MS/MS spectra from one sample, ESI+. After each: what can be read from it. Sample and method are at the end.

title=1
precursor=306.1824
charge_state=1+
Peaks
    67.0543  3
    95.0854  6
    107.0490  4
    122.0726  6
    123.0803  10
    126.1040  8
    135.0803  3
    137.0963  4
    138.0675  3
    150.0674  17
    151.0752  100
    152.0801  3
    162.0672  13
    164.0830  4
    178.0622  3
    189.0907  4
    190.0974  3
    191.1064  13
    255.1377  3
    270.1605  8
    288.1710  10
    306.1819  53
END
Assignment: Losses from the precursor: H2O to 288.1710. Low-mass fragments fit 123.0803 C8H11O+, 95.0854 C7H11+. Candidate ion formulas, none certain: C16H24N3O3+, score 0.31; C14H29NO4P+, score 0.10. Retention 382 s.

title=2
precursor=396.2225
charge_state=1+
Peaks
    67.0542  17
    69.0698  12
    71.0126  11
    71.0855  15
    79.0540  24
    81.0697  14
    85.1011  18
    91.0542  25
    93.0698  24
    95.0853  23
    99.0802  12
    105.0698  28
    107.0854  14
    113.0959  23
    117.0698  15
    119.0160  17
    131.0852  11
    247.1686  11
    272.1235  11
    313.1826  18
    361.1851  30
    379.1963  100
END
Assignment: Losses from the precursor: NH3 to 379.1963, H2O + NH3 to 361.1851. Candidate ion formulas, none certain: C17H34NO9+, score 0.89. Top candidate: [M+NH4]+ of C17H30O9. If C17H34NO9+: fragments: 379.1963 C17H31O9+, 361.1851 C17H29O8+, 247.1686 C16H23O2+, 131.0852 C10H11+, 117.0698 C9H9+, 113.0959 C7H13O+, 107.0854 C8H11+, 105.0698 C8H9+, 99.0802 C6H11O+, 95.0853 C7H11+, 93.0698 C7H9+, 91.0542 C7H7+, 85.1011 C6H13+, 81.0697 C6H9+, 79.0540 C6H7+, 71.0855 C5H11+, 71.0126 C3H3O2+, 69.0698 C5H9+, 67.0542 C5H7+. Retention 386 s.

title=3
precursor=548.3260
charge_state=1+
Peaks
    55.0545  21 = C4H7+
    67.0544  18 = C5H7+
    69.0699  16 = C5H9+
    79.0541  15 = C6H7+
    81.0698  31 = C6H9+
    91.0540  13 = C7H7+
    93.0698  25 = C7H9+
    95.0855  33 = C7H11+
    97.1011  14 = C7H13+
    105.0698  18 = C8H9+
    107.0854  25 = C8H11+
    109.1012  21 = C8H13+
    119.0857  23 = C9H11+
    121.1013  19 = C9H13+
    125.0958  13 = C8H13O+
    131.0856  13 = C10H11+
    133.1010  18 = C10H13+
    145.1012  25 = C11H13+
    147.1167  14 = C11H15+
    159.1166  15 = C12H15+
    397.3090  98
    415.3200  100
END
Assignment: Ion C27H50NO8S+, likely [M+NH4]+ of C27H46O8S; structure open. Retention 389 s.

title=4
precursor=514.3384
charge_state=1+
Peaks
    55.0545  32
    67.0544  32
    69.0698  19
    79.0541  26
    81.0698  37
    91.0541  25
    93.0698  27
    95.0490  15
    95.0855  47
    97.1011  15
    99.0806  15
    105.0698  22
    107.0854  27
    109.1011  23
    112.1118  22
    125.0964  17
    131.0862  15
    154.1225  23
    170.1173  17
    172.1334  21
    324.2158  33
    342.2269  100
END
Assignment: Low-mass fragments fit 172.1334 C9H18NO2+, 170.1173 C9H16NO2+, 154.1225 C9H16NO+, 125.0964 C8H13O+, 112.1118 C7H14N+, 109.1011 C8H13+, 107.0854 C8H11+, 105.0698 C8H9+, 99.0806 C6H11O+, 97.1011 C7H13+, 95.0855 C7H11+, 95.0490 C6H7O+, 93.0698 C7H9+, 91.0541 C7H7+, 81.0698 C6H9+, 79.0541 C6H7+, 69.0698 C5H9+, 67.0544 C5H7+, 55.0545 C4H7+. Possible markers: 91.0541 (benzyl or tropylium). Candidate ion formulas, none certain: C27H48NO8+, score 0.48. Retention 390 s.

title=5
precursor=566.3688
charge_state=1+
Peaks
    55.0544  7 = C4H7+
    67.0544  9 = C5H7+
    79.0541  5 = C6H7+
    81.0697  10 = C6H9+
    93.0698  8 = C7H9+
    95.0855  11 = C7H11+
    105.0699  8 = C8H9+
    107.0855  11 = C8H11+
    109.1011  6 = C8H13+
    119.0853  9 = C9H11+
    121.1011  7 = C9H13+
    131.0851  6 = C10H11+
    133.1010  8 = C10H13+
    145.1010  9 = C11H13+
    147.1165  7 = C11H15+
    159.1163  10 = C12H15+
    161.1323  5 = C12H17+
    185.1321  5 = C14H17+
    199.1478  5 = C15H19+
    213.1635  7 = C16H21+
    355.2621  100 = C24H35O2+
    373.2728  23 = C24H37O3+
END
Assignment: Ion C31H52NO8+, likely [M+NH4]+ of C31H48O8; structure open. Likely class: Steroids and steroid derivatives. Retention 391 s.

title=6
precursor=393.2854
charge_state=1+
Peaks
    57.0701  20 = C4H9+
    81.0697  5 = C6H9+
    107.0490  6 = C7H7O+
    110.0713  21 = C5H8N3+
    145.1009  7 = C11H13+
    146.1043  5
    156.0769  6 = C6H10N3O2+
    179.0336  20
    197.0440  5
    209.1283  6 = C11H17N2O2+
    275.1750  4 = C16H23N2O2+
    287.0911  9
    292.1999  4
    293.1861  5 = C16H25N2O3+
    299.0913  13
    299.1390  7
    302.1853  10
    310.2610  7
    311.2639  5
    356.2648  5
    376.2586  100 = C21H34N3O3+ loss of NH3
    393.2912  5
END
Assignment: Tentatively CC(C)(C)C(=O)Nc1cc(NC(=O)C(C)(C)C)cc(NC(=O)C(C)(C)C)c1 (C21H33N3O3, [M+NH4]+). Likely class: Benzene and substituted derivatives. This scan alone may not settle the call. Retention 392 s.
Structure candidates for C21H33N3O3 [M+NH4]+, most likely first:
  CC(C)(C)C(=O)Nc1cc(NC(=O)C(C)(C)C)cc(NC(=O)C(C)(C)C)c1, p=0.56
  something else, p=0.44

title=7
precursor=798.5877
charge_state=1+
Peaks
    81.0698  8 = C6H9+
    93.0698  7 = C7H9+
    95.0854  7 = C7H11+
    105.0697  7 = C8H9+
    107.0854  6 = C8H11+
    109.1012  6 = C8H13+
    119.0855  6 = C9H11+
    133.1013  5 = C10H13+
    145.1011  33 = C11H13+
    147.1167  7 = C11H15+
    149.1324  13 = C11H17+
    159.1169  5 = C12H15+
    199.1480  8 = C15H19+
    201.1638  7 = C15H21+
    213.1632  7 = C16H21+
    215.1795  7 = C16H23+
    227.1784  4 = C17H23+
    309.2570  55 = C23H33+
    337.2519  12 = C24H33O+
    355.2625  33 = C24H35O2+
    373.2729  35 = C24H37O3+
    391.2834  100 = C24H39O4+
END
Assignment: Likely 12-Ketolithocholic acid, CC(CCC(=O)O)C1CCC2C3CCC4CC(O)CCC4(C)C3CC(=O)C12C or a close isomer (C24H38O4, [2M+NH4]+). Likely class: Steroids and steroid derivatives. This ion alone may not settle the call. Retention 394 s.

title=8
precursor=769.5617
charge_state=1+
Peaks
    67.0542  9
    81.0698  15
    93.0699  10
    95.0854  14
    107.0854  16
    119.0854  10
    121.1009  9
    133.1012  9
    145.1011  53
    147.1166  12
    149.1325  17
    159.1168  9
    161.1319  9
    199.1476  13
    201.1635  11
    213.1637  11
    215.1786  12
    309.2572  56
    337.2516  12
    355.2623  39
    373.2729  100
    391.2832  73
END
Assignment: Low-mass fragments fit 161.1319 C12H17+, 159.1168 C12H15+, 149.1325 C11H17+, 147.1166 C11H15+, 145.1011 C11H13+, 133.1012 C10H13+, 121.1009 C9H13+, 119.0854 C9H11+, 107.0854 C8H11+, 95.0854 C7H11+, 93.0699 C7H9+, 81.0698 C6H9+, 67.0542 C5H7+. Retention 395 s.

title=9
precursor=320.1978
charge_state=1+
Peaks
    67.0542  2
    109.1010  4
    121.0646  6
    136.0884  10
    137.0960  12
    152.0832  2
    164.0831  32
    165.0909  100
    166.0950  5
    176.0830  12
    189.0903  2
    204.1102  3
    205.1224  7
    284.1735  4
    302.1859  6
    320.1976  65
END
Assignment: Candidate ion formulas, none certain: C15H31NO4P+, score 0.83; C17H26N3O3+, score 0.11. Top candidate: [M+H]+ of C15H30NO4P. If C15H31NO4P+: main product ions: 137.0960 C9H13O+, 121.0646 C8H9O+. Retention 397 s.

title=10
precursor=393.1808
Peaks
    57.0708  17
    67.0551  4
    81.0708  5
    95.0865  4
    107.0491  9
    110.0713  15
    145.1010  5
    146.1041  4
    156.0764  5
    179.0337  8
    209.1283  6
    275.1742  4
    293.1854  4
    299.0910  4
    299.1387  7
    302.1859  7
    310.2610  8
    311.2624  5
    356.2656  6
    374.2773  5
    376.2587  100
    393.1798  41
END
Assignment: Best ion formula, uncertain: C23H25N2O4+. This scan alone may not settle the call. Much of the strong signal is not assigned to this ion. Retention 397 s.

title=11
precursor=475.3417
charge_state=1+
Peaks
    67.0543  25 = C5H7+
    69.0698  24 = C5H9+
    81.0697  69 = C6H9+
    93.0697  52 = C7H9+
    95.0854  49 = C7H11+
    97.0646  25 = C6H9O+
    105.0698  41 = C8H9+
    107.0855  82 = C8H11+
    109.1012  36 = C8H13+
    110.0712  100
    119.0854  37 = C9H11+
    121.1010  33 = C9H13+
    133.1009  25 = C10H13+
    135.1170  30 = C10H15+
    145.1010  59 = C11H13+
    147.1168  32 = C11H15+
    159.1167  29 = C12H15+
    163.1117  30 = C11H15O+
    205.1223  60 = C13H17O2+
    223.1322  26 = C13H19O3+
    439.3193  30 = C29H43O3+ loss of 2 H2O
    457.3307  54 = C29H45O4+ loss of H2O
END
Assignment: Composition C29H47O5+; not identified further. Retention 399 s.

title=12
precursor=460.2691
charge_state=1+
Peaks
    69.0335  5 = C4H5O+
    83.0490  2
    91.0541  3
    107.0854  14 = C8H11+
    119.0854  100 = C9H11+
    135.0803  20 = C9H11O+
    281.1378  3
    415.2105  7 = C24H31O6+ loss of C2H7N
END
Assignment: Best ion formula, uncertain: C26H38NO6+. This scan alone may not settle the call. Retention 400 s.

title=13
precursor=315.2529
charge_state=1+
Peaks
    55.0545  24 = C4H7+
    57.0701  15 = C4H9+
    67.0543  70 = C5H7+
    69.0700  41 = C5H9+
    71.0856  24 = C5H11+
    79.0543  19 = C6H7+
    81.0698  100 = C6H9+
    85.1012  17 = C6H13+
    93.0699  40 = C7H9+
    95.0855  75 = C7H11+
    97.1011  16 = C7H13+
    99.0804  21 = C6H11O+
    107.0855  24 = C8H11+
    109.1010  25 = C8H13+
    113.0963  19 = C7H13O+
    121.1012  37 = C9H13+
    133.1012  18 = C10H13+
    139.1116  31 = C9H15O+
    149.1326  14 = C11H17+
    203.1277  38 = C10H19O4+
    261.2204  17 = C18H29O+ loss of 3 H2O
    279.2320  86 = C18H31O2+ loss of 2 H2O
END
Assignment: Ion C18H35O4+, likely [M+H]+ of C18H34O4; structure open. Likely class: Fatty Acyls. Retention 402 s.

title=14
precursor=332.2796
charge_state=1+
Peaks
    55.0544  12 = C4H7+
    57.0701  9 = C4H9+
    67.0542  48 = C5H7+
    69.0699  19 = C5H9+
    71.0853  17 = C5H11+
    79.0542  11 = C6H7+
    81.0698  66 = C6H9+
    85.1011  10 = C6H13+
    91.0540  10 = C7H7+
    93.0698  23 = C7H9+
    95.0854  49 = C7H11+
    99.0804  20 = C6H11O+
    107.0856  12 = C8H11+
    109.1011  13 = C8H13+
    113.0960  18 = C7H13O+
    121.1012  18 = C9H13+
    123.1167  11 = C9H15+
    139.1114  14 = C9H15O+
    151.0754  21 = C9H11O2+
    203.1276  14 = C10H19O4+
    259.1898  18 = C14H27O4+ loss of C4H11N
    279.2314  100 = C18H31O2+ loss of 2 H2O + NH3
END
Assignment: Ion C18H38NO4+, likely [M+NH4]+ of C18H34O4; structure open. Retention 404 s.

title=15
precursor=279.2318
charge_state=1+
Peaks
    57.0700  10 = C4H9+
    67.0543  71 = C5H7+
    71.0854  14 = C5H11+
    79.0540  14 = C6H7+
    81.0699  72 = C6H9+
    85.1011  9 = C6H13+
    91.0542  8 = C7H7+
    93.0700  22 = C7H9+
    95.0854  57 = C7H11+
    99.0803  13 = C6H11O+
    107.0854  15 = C8H11+
    109.1011  19 = C8H13+
    113.0961  9 = C7H13O+
    121.1010  9 = C9H13+
    123.1165  11 = C9H15+
    133.1011  10 = C10H13+
    137.1325  8 = C10H17+
    149.0232  100
    201.0460  54
    219.0565  76
    261.2207  11 = C18H29O+ loss of H2O
    279.2318  69 = C18H31O2+ precursor
END
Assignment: Composition C18H31O2+; not identified further. Likely class: Fatty Acyls. Retention 405 s.

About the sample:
Organism or sample type: Mus musculus
Instrument: Q Exactive
Title: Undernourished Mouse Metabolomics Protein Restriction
